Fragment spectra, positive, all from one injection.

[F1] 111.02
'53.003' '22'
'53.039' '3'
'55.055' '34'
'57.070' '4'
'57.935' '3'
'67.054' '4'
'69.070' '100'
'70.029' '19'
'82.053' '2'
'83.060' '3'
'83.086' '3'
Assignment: Unknown. Eluted at 415 s.

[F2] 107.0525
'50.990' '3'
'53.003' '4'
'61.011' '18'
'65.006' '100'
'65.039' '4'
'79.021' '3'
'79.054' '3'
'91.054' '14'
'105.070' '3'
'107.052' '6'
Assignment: Unassigned. Eluted at 418 s.

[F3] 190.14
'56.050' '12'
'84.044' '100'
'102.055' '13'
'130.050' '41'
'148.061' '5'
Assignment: No annotation. Eluted at 423 s.

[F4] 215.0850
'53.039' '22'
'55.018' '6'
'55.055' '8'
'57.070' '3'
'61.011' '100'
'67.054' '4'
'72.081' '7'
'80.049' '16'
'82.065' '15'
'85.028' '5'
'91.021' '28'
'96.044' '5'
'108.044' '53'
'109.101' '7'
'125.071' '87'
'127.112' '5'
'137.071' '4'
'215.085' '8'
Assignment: Possibly a dimer of the ion at 108.044. Small ions: 127.112 C8H15O+, 125.071 C6H9N2O+, 109.101 C8H13+, 108.044 C6H6NO+, 96.044 C5H6NO+, 85.028 C4H5O2+, 82.065 C5H8N+, 80.049 C5H6N+, 72.081 C4H10N+, 55.055 C4H7+, 55.018 C3H3O+, 53.039 C4H5+. Eluted at 416 s.

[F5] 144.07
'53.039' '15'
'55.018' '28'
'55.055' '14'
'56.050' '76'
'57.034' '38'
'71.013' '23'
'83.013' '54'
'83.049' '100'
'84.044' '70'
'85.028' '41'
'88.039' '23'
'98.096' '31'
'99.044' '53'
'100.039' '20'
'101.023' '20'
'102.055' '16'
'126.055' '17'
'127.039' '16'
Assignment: Small ions: 98.096 C6H12N+. Eluted at 417 s.

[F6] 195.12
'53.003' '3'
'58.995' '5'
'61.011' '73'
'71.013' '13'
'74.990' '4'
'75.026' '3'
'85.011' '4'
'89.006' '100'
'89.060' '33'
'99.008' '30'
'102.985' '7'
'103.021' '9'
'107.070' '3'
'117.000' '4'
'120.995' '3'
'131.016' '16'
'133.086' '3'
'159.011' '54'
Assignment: No confident match or formula. Eluted at 417 s.

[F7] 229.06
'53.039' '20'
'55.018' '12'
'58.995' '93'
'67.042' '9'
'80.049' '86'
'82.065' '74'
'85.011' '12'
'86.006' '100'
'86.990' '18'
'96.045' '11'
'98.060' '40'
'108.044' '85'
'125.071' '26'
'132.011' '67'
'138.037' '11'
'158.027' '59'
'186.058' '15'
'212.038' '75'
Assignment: Small ions: 125.071 C6H9N2O+, 108.044 C6H6NO+, 98.060 C5H8NO+, 96.045 C5H6NO+, 82.065 C5H8N+, 80.049 C5H6N+, 55.018 C3H3O+, 53.039 C4H5+. Eluted at 419 s.

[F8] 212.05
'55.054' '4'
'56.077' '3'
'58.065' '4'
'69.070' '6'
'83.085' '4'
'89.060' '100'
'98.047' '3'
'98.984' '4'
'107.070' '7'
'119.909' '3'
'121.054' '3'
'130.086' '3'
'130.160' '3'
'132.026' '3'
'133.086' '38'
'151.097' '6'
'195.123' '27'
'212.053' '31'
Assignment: Small ions: 69.070 C5H9+. Eluted at 418 s.

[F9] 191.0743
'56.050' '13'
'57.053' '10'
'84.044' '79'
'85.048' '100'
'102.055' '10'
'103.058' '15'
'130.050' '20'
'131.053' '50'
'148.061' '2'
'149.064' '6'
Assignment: No confident match or formula. Eluted at 424 s.

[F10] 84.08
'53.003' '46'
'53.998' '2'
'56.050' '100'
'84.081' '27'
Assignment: Small ions: 56.050 C3H6N+. Eluted at 429 s.

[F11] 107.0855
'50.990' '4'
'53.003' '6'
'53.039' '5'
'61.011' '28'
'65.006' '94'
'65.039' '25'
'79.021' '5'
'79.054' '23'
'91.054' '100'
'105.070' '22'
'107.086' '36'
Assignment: Small ions: 105.070 C8H9+, 91.054 C7H7+, 79.054 C6H7+, 65.039 C5H5+. Commonly read as 91.054 (benzyl or tropylium), though other structures fit. Eluted at 425 s.

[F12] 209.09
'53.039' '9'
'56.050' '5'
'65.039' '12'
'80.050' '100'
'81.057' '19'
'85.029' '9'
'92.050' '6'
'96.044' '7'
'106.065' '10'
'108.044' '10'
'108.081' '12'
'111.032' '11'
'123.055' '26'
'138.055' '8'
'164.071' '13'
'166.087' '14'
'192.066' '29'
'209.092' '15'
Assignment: Small ions: 108.081 C7H10N+, 96.044 C5H6NO+, 85.029 C4H5O2+, 80.050 C5H6N+, 65.039 C5H5+, 56.050 C3H6N+, 53.039 C4H5+. Eluted at 413 s.

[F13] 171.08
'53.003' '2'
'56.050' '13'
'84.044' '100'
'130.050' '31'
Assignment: Unknown. Eluted at 420 s.

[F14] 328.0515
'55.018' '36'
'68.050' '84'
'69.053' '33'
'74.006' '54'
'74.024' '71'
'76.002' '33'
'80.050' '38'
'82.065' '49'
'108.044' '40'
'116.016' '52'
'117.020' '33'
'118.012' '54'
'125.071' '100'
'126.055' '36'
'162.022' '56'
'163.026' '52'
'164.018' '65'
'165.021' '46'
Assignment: Small ions: 126.055 C6H8NO2+, 125.071 C6H9N2O+, 108.044 C6H6NO+, 82.065 C5H8N+, 80.050 C5H6N+, 74.024 C2H4NO2+, 68.050 C4H6N+, 55.018 C3H3O+. Eluted at 421 s.

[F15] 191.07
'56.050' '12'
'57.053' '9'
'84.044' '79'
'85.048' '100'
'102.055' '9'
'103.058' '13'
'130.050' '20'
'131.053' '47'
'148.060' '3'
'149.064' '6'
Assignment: Small ions: 84.044 C4H6NO+, 56.050 C3H6N+. Commonly read as 84.044 (glutamate or glutamine fragment), though other structures fit. Eluted at 425 s.

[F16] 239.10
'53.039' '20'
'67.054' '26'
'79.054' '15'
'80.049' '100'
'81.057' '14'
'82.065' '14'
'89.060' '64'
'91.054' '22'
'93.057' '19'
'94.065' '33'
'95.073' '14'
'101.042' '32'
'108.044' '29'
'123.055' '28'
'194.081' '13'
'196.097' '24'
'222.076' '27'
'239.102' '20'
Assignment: Small ions: 94.065 C6H8N+, 89.060 C4H9O2+, 82.065 C5H8N+, 80.049 C5H6N+, 79.054 C6H7+, 67.054 C5H7+, 53.039 C4H5+. Commonly read as 89.060 (polyethylene glycol unit), though other structures fit. Eluted at 417 s.

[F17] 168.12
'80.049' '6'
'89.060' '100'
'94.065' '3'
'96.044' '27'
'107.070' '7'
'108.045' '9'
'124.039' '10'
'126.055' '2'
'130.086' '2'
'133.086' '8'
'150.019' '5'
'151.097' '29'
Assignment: Unassigned. Eluted at 426 s.

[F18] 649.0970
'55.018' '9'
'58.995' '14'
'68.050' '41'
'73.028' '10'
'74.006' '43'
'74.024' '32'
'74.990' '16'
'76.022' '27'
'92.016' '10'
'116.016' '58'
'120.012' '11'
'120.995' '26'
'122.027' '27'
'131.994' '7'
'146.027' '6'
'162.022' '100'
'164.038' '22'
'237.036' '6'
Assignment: Small ions: 74.024 C2H4NO2+, 73.028 C3H5O2+, 68.050 C4H6N+, 55.018 C3H3O+. Eluted at 415 s.

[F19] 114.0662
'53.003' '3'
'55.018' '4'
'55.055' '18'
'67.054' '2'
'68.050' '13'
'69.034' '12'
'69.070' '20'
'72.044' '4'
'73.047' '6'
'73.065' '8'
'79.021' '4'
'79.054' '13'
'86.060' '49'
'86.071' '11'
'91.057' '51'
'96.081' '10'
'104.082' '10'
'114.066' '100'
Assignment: Small ions: 86.071 C3H8N3+, 86.060 C4H8NO+, 73.065 C4H9O+, 72.044 C3H6NO+, 69.070 C5H9+, 69.034 C4H5O+, 68.050 C4H6N+, 55.055 C4H7+, 55.018 C3H3O+. Eluted at 415 s.

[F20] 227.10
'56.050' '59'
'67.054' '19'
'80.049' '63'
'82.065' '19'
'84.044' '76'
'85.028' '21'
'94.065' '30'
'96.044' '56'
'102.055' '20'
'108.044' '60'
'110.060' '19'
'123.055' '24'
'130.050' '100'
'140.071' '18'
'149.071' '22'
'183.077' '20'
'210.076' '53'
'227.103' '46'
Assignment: Small ions: 130.050 C5H8NO3+, 102.055 C4H8NO2+, 85.028 C4H5O2+, 84.044 C4H6NO+, 82.065 C5H8N+, 67.054 C5H7+, 56.050 C3H6N+. Commonly read as 84.044 (glutamate or glutamine fragment), though other structures fit. Eluted at 420 s.

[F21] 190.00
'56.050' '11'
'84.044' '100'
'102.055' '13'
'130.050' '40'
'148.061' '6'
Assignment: No confident match or formula. Eluted at 424 s.

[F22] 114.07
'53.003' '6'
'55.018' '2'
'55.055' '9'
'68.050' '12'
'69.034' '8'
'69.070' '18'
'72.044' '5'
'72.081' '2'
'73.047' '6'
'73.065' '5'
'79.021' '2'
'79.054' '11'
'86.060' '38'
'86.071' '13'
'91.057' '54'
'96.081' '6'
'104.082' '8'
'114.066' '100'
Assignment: No confident match or formula. Eluted at 426 s.

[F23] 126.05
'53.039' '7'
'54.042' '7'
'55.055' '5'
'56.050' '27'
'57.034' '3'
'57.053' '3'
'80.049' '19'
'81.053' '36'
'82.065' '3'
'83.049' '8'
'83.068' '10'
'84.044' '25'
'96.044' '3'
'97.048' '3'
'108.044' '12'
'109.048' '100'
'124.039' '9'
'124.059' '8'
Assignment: Small ions: 55.055 C4H7+, 53.039 C4H5+. Eluted at 427 s.

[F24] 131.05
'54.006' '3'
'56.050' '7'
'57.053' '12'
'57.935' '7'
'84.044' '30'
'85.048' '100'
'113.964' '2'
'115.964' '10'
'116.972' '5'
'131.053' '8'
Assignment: Small ions: 56.050 C3H6N+. Eluted at 421 s.

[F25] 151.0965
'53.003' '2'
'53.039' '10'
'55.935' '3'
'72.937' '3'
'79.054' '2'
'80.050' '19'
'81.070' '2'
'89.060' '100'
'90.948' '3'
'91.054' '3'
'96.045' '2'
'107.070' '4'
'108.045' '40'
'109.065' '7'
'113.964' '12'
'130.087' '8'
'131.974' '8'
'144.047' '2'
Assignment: Small ions: 89.060 C4H9O2+, 80.050 C5H6N+. Commonly read as 89.060 (polyethylene glycol unit), though other structures fit. Eluted at 423 s.

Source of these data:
Instrument: Q Exactive
Sample metadata: method: MS/MS fragmentation, positive mode; run type: standard; material: metabolite standard mixture 3 (sugars, organic acids, phosphates, nucleotides)
Project: Glasgow Polyomics Metabolite Standards (mainly amino acid, sugar, nucleotide, and TCA cycle metabolism) measured with pHILIC and HILIC gradients
